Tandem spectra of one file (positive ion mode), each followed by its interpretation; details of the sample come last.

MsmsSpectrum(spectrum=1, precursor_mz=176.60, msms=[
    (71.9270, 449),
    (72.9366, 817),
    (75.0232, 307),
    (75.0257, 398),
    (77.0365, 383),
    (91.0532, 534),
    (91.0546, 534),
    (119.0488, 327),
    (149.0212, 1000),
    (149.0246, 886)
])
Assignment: No formula scored well. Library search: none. It comes off at 5.9 min.

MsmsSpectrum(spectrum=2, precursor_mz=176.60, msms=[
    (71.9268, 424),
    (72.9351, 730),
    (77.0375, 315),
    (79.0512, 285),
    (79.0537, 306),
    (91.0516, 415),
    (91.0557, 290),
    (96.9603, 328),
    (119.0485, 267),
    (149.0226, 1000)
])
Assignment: Reads as inorganic or metal-containing ion. This scan alone may not settle the call. (p = 0.78). It comes off at 6.7 min.

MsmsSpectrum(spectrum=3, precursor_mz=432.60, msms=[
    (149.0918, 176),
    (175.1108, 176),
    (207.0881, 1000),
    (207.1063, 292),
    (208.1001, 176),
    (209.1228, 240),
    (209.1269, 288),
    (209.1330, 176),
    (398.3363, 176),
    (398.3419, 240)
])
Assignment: Low-mass fragments fit 149.0918 C5H13N2O3+. No formula scored well. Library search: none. It comes off at 7.2 min.

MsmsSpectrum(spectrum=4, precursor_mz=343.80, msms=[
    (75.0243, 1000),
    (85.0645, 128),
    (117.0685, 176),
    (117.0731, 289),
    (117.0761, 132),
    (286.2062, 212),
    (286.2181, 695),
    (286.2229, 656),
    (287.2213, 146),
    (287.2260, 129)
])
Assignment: Low-mass fragments fit 85.0645 C5H9O+. No formula scored well. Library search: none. It comes off at 7.5 min.

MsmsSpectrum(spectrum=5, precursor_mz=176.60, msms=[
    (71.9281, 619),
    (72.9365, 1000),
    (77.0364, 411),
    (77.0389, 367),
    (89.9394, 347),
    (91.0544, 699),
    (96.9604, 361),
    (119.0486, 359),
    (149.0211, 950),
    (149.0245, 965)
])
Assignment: Reads as inorganic or metal-containing ion. This scan alone may not settle the call. (p = 0.78). It comes off at 7.6 min.

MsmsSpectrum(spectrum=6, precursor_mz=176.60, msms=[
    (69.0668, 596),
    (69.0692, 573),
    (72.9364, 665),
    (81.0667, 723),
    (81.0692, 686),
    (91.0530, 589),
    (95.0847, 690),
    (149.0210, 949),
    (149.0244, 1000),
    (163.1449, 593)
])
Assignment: No formula scored well. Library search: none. It comes off at 8.5 min.

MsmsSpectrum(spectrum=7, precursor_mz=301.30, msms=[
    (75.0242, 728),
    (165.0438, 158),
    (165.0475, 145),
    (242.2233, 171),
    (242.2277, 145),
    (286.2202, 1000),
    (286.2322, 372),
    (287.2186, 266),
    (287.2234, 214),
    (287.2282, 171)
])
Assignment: No formula scored well. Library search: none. It comes off at 8.8 min.

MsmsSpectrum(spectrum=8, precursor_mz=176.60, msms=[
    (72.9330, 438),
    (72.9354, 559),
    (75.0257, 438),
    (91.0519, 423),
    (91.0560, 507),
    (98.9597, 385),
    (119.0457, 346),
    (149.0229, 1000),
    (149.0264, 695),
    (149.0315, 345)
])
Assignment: Reads as inorganic or metal-containing ion. This scan alone may not settle the call. (p = 0.78). It comes off at 10.0 min.

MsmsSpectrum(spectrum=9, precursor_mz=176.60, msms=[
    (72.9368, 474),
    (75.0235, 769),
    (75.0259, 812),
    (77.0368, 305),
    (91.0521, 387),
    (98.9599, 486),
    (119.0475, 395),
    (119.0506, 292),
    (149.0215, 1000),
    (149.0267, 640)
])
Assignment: Reads as inorganic or metal-containing ion. This scan alone may not settle the call. (p = 0.78). It comes off at 10.7 min.

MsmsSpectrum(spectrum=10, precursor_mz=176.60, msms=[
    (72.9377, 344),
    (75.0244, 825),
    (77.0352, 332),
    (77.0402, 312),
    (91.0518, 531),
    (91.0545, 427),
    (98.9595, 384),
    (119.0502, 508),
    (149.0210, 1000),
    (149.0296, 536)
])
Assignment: No formula scored well. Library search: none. It comes off at 11.3 min.

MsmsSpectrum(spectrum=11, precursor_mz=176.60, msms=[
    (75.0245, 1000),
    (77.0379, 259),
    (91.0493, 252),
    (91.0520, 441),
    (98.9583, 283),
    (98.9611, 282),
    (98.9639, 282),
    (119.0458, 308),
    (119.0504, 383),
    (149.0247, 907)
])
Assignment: No formula scored well. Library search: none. It comes off at 12.4 min.

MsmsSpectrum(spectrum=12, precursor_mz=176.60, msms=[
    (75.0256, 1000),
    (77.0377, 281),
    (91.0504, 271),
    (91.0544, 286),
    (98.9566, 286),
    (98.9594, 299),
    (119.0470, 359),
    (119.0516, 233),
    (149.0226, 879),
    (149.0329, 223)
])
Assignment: No formula scored well. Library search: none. It comes off at 13.1 min.

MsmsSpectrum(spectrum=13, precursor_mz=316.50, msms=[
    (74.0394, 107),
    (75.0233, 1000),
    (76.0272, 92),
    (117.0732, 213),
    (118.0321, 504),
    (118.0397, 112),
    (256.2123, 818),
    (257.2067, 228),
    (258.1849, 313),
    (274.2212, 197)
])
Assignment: No formula scored well. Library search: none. It comes off at 13.2 min.

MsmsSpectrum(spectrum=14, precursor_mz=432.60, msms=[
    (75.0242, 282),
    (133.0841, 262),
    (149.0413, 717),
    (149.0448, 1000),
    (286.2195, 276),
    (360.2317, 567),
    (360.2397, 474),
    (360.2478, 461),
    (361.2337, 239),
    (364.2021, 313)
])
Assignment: Low-mass fragments fit 149.0448 C5H9O5+. No formula scored well. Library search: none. It comes off at 13.3 min.

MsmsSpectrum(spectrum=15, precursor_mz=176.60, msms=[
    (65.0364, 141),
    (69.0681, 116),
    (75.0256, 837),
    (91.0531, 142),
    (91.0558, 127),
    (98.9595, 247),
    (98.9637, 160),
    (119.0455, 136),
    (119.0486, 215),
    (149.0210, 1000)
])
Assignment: No formula scored well. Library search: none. It comes off at 13.5 min.

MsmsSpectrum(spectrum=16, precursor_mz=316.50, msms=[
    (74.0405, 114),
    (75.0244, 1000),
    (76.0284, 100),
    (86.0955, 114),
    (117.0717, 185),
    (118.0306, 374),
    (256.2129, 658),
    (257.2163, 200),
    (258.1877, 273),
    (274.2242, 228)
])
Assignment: No formula scored well. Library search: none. It comes off at 13.7 min.

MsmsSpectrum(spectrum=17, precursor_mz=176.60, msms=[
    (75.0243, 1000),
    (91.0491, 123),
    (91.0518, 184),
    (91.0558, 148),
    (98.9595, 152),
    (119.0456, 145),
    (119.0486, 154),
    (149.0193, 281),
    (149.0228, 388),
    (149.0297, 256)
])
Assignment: No formula scored well. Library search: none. It comes off at 14.6 min.

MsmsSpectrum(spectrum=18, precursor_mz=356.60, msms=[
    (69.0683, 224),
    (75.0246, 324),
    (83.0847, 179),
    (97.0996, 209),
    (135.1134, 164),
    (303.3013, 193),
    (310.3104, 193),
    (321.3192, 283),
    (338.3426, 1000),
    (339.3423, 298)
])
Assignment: Low-mass fragments fit 135.1134 C5H15N2O2+. No formula scored well. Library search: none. It comes off at 15.6 min.

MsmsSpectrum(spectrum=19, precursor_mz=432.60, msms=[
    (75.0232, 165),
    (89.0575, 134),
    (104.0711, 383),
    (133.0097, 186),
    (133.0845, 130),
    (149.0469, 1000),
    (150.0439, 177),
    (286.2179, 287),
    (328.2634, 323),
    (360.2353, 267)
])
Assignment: Low-mass fragments fit 104.0711 C4H10NO2+. No formula scored well. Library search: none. It comes off at 15.7 min.

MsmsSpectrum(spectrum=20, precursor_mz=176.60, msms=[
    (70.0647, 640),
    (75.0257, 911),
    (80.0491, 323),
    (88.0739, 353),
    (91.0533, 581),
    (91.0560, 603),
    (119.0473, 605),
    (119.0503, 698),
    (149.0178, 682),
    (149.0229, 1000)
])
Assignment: No formula scored well. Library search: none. It comes off at 15.8 min.

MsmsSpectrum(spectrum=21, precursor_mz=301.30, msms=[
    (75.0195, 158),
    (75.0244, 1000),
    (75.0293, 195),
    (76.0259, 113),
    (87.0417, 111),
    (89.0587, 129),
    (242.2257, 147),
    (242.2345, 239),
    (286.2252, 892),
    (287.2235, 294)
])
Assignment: No formula scored well. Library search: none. It comes off at 15.9 min.

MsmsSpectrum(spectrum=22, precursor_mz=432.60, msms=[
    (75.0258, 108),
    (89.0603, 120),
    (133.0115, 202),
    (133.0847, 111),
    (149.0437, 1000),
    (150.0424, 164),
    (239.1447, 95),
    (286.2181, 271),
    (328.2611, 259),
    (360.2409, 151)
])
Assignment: No formula scored well. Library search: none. It comes off at 16.1 min.

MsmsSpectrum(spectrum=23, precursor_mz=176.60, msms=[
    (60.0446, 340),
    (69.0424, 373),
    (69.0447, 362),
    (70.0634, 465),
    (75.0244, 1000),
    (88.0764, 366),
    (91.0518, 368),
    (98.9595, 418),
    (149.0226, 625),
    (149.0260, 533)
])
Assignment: No formula scored well. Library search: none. It comes off at 16.7 min.

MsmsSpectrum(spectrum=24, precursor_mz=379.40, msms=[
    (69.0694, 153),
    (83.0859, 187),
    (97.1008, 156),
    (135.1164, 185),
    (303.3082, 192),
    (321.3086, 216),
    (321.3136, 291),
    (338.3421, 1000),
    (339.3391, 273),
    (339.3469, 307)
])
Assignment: Low-mass fragments fit 97.1008 C7H13+, 83.0859 C6H11+. No formula scored well. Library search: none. It comes off at 16.9 min.

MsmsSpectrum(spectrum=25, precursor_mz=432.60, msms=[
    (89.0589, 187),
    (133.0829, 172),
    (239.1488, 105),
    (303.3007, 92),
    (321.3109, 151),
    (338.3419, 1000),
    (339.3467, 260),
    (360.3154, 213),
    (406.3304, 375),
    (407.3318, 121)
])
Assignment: No formula scored well. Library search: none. It comes off at 16.9 min.

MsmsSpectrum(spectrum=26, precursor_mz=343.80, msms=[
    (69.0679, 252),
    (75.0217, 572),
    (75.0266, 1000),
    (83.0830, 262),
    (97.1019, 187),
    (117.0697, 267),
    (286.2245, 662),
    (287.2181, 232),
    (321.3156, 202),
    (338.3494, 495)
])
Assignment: Low-mass fragments fit 117.0697 C9H9+. No formula scored well. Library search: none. It comes off at 17.0 min.

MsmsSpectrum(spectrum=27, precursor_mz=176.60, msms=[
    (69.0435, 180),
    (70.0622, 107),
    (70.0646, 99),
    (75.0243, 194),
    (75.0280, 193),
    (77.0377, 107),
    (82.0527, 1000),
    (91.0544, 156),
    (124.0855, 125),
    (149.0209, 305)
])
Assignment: No formula scored well. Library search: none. It comes off at 17.0 min.

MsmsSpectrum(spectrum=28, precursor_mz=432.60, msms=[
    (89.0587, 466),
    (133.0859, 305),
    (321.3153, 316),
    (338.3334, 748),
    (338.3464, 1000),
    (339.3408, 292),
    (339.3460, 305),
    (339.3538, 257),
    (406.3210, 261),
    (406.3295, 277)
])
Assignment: Low-mass fragments fit 133.0859 C6H13O3+. No formula scored well. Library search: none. It comes off at 17.5 min.

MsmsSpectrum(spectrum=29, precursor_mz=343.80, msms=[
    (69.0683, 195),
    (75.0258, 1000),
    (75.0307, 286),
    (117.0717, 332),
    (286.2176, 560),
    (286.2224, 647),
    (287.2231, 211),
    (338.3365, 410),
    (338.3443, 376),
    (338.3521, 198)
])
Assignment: No formula scored well. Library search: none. It comes off at 17.8 min.

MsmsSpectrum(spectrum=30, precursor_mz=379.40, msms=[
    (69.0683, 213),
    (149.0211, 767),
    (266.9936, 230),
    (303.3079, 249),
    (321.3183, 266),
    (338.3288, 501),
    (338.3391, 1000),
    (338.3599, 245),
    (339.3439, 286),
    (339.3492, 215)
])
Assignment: No formula scored well. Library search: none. It comes off at 17.8 min.

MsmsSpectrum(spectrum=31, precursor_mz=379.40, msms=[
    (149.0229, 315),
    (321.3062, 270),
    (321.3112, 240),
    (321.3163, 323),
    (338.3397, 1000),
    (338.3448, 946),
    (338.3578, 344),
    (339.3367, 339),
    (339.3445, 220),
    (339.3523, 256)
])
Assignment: No formula scored well. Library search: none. It comes off at 18.4 min.

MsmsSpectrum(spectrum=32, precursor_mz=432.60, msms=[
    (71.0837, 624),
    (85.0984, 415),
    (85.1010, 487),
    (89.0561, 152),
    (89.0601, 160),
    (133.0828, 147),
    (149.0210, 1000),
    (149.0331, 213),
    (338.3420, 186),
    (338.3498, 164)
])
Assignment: Low-mass fragments fit 89.0601 C4H9O2+, 85.1010 C6H13+. No formula scored well. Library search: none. It comes off at 18.8 min.

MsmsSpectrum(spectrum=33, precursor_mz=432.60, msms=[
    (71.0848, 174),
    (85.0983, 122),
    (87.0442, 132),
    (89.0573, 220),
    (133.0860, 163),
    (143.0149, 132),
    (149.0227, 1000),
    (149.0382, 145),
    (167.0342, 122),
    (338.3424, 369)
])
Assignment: Low-mass fragments fit 133.0860 C6H13O3+, 87.0442 C4H7O2+. No formula scored well. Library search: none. It comes off at 19.2 min.

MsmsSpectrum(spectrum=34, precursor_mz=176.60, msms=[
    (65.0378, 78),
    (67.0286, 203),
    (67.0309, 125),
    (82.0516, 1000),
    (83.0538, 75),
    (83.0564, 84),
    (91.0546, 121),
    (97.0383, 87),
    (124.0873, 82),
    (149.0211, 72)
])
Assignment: No formula scored well. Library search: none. It comes off at 19.2 min.

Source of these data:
Species named by the depositors: Water
Preparation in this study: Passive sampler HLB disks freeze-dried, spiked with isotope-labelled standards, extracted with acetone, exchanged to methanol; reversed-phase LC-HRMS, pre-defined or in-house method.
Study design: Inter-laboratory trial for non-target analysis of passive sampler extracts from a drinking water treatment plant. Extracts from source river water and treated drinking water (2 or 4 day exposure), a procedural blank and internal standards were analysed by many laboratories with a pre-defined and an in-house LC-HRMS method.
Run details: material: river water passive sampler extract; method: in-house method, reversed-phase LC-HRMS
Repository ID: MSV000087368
